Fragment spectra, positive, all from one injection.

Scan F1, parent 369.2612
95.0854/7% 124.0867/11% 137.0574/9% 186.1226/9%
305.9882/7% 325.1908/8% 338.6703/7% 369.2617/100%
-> Ion formula C19H38NaO5+; adduct and structure open. Another ion of the same compound would help confirm this. Retention time: 313 s.

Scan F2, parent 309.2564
81.0701/12% [C6H9+] 107.0858/6% [C8H11+] 121.1016/5% [C9H13+] 145.1013/51% [C11H13+]
147.1169/10% [C11H15+] 149.1323/22% [C11H17+] 159.1167/5% [C12H15+] 161.1327/5% [C12H17+]
213.1636/5% [C16H21+ (loss of C7H12)] 309.2570/100% [C23H33+ (precursor)]
-> Tentative composition C23H33+. Confidence 0.58. Retention time: 327 s.

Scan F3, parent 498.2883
126.0219/27% [C2H8NO3S+] 165.0911/100% [C10H13O2+] 166.0944/5% 208.0634/5% [C7H14NO4S+]
209.1325/5% [C16H17+] 227.1438/5% [C16H19O+] 319.2411/7% [C24H31+] 337.2521/12% [C24H33O+]
346.2050/9% [C17H32NO4S+] 462.2673/14% [C26H40NO4S+ (loss of 2 H2O)]
-> Ion C26H44NO6S+, likely [M+H]+ of C26H43NO6S; structure open. Class: Prenol lipids. Confidence 0.84. Retention time: 329 s.
Chance of each structure for C26H43NO6S [M+H]+: 0.15 Cc1c(C)c2c(c(C)c1O)CCC(C)(CCCC(C)CCCC(C)C(=O)NCCS(=O)(=O)O)O2 (in silico) | 0.85 other

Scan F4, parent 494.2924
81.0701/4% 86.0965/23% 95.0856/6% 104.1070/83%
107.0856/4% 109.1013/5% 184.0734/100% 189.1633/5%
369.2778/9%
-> By mass alone: 109.1013 C8H13+, 104.1070 C5H14NO+, 95.0856 C7H11+, 86.0965 C5H12N+. Commonly read as 104.1070 (choline), though other structures fit. Retention time: 348 s.

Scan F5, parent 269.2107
80.9479/13% 81.0699/25% [C6H9+] 95.0855/13% [C7H11+] 125.0961/11% [C8H13O+]
141.1275/15% [C9H17O+] 155.1067/100% [C9H15O2+] 171.1788/7% 186.1121/10%
223.2065/10% [C15H27O+ (loss of CH2O2)] 251.2000/14% [C16H27O2+ (loss of H2O)]
-> Tentatively the lipid FA 16:2;O (C16H28O3, [M+H]+). Confidence 0.53. Retention time: 366 s.

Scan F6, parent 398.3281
60.0813/11% [C3H10N+] 80.9481/6% 83.0855/6% [C6H11+] 85.0284/100% [C4H5O2+]
90.9762/7% 147.0644/5% [C6H11O4+] 250.2904/5% 261.2825/5%
380.3162/5% [C23H42NO3+ (loss of H2O)] 398.3258/42% [C23H44NO4+ (precursor)]
-> Likely the lipid CAR 16:1 (C23H44NO4, [M]+). Confidence 0.81. Retention time: 368 s.

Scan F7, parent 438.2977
80.9481/7% 84.0811/7% [C5H10N+] 266.2839/100% [C18H36N+] 267.2887/6%
284.2949/45% [C18H38NO+] 348.9467/6% 372.8391/7% 380.9357/8%
420.2860/12% [C21H43NO5P+ (loss of H2O)] 438.2953/24% [C21H45NO6P+ (precursor)]
-> Likely the lipid LPE O-16:1 (C21H44NO6P, [M+H]+). Confidence 0.89. Retention time: 382 s.

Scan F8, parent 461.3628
69.0703/9% [C5H9+] 81.0701/16% [C6H9+] 83.0857/10% [C6H11+] 93.0702/6% [C7H9+]
95.0858/18% [C7H11+] 109.1011/10% [C8H13+] 123.1166/7% [C9H15+] 126.0217/6%
165.0911/100% [C10H13O2+] 205.1224/10% [C13H17O2+]
-> Ion C29H49O4+, likely [M+H]+ of C29H48O4; structure open. Class: Prenol lipids. Confidence 0.71. Retention time: 386 s.
Chance of each structure for C29H48O4 [M+H]+: 0.29 13'-carboxy-alpha-tocopherol, Cc1c(C)c2c(c(C)c1O)CCC(C)(CCCC(C)CCCC(C)CCCC(C)C(=O)O)O2 | 0.71 other

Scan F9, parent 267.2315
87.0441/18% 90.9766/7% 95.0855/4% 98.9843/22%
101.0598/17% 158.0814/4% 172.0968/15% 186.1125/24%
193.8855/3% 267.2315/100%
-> Tentative composition C17H31O2+. Another ion of the same compound would help confirm this. Retention time: 389 s.

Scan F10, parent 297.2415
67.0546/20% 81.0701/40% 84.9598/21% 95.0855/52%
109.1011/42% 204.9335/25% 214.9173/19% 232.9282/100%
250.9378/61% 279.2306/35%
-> Ion formula C18H33O3+; adduct and structure open. Much of the strong signal is not assigned to this ion. Retention time: 403 s.

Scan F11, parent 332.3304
51.9650/2% 58.0655/12% [C3H8N+] 91.0542/48% [C7H7+] 128.9531/3%
144.1364/3% 149.0598/16% 170.8680/3% 228.0454/3%
240.2677/26% [C16H34N+ (loss of C7H8)] 332.3309/100% [C23H42N+ (precursor)]
-> Likely Benzyl-dimethyl-tetradecylammonium, CCCCCCCCCCCCCC[N+](C)(C)Cc1ccccc1 or a close isomer (C23H42N, [M]+). Class: Benzene and substituted derivatives. Confidence 0.75. Retention time: 412 s.
Chance of each structure for C23H42N [M]+: 0.75 Benzyl-dimethyl-tetradecylammonium, CCCCCCCCCCCCCC[N+](C)(C)Cc1ccccc1 | 0.25 other

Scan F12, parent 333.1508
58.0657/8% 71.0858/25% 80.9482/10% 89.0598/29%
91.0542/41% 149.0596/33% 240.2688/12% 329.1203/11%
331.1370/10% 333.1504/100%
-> By mass alone: 91.0542 C7H7+, 89.0598 C4H9O2+, 71.0858 C5H11+. Commonly read as 91.0542 (benzyl or tropylium), 89.0598 (polyethylene glycol unit), though other structures fit. Retention time: 443 s.

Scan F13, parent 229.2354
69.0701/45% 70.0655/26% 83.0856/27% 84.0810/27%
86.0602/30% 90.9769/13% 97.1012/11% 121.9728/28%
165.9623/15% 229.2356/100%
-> Ion C14H30NO+, likely [M+H]+ of C14H29NO; structure open. The selected precursor is its M+1 isotope peak. Confidence 0.78. Retention time: 466 s.

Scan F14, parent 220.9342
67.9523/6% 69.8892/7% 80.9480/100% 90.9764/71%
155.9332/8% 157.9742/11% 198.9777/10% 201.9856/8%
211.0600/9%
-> Likely inorganic or metal-containing ion. Confidence 0.80. Retention time: 489 s.

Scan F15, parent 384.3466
57.0703/16% [C4H9+] 69.0702/40% [C5H9+] 83.0857/43% [C6H11+] 90.9764/28%
95.0855/33% [C7H11+] 97.1014/31% [C7H13+] 111.1169/24% [C8H15+] 303.3040/27% [C22H39+ (loss of CH7NO3)]
321.3153/32% [C22H41O+ (loss of CH5NO2)] 338.3405/100%
-> Ion formula C23H46NO3+; adduct and structure open. Confidence 1.00. Retention time: 496 s.

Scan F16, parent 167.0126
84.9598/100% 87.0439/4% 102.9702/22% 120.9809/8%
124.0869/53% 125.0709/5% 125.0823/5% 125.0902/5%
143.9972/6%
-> Likely inorganic or metal-containing ion. Confidence 0.80. Retention time: 497 s.

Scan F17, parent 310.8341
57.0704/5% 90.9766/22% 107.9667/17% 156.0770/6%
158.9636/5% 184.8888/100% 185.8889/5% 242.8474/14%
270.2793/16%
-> Likely inorganic or metal-containing ion. Confidence 0.80. Retention time: 514 s.

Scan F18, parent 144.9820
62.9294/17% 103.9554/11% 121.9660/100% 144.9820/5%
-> Likely inorganic or metal-containing ion. Confidence 0.80. Retention time: 556 s.

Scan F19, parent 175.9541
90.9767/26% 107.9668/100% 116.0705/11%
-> Likely inorganic or metal-containing ion. Confidence 0.80. Retention time: 562 s.

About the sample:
Organism: Mus musculus
Acquired on: Q Exactive
Preparation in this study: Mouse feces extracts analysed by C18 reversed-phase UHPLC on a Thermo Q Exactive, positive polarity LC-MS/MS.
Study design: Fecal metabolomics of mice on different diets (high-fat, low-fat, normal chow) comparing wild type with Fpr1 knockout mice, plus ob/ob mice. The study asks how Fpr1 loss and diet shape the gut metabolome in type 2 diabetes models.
Medium: high-fat diet
Material: feces
Study: SEED - Fpr1
